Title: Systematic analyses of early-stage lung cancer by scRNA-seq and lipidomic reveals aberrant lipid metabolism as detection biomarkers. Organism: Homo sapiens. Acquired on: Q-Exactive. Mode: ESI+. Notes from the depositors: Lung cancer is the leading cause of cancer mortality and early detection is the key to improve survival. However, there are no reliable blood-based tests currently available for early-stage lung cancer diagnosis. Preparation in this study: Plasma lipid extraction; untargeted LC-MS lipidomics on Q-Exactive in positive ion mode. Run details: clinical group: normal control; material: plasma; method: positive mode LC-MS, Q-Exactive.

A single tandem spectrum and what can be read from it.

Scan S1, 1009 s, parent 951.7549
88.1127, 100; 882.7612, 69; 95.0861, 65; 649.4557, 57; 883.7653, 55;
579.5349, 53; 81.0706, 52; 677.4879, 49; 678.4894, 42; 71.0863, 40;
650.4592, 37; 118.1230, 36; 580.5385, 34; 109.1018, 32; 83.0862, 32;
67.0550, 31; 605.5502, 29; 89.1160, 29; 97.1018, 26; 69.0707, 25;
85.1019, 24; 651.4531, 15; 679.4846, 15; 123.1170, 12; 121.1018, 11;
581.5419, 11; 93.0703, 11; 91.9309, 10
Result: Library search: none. Formula: undetermined. By mass alone: 123.1170 C9H15+, 121.1018 C9H13+, 118.1230 C6H16NO+, 109.1018 C8H13+, 97.1018 C7H13+, 95.0861 C7H11+, 93.0703 C7H9+, 88.1127 C5H14N+, 85.1019 C6H13+, 83.0862 C6H11+, 81.0706 C6H9+, 71.0863 C5H11+, 69.0707 C5H9+, 67.0550 C5H7+.
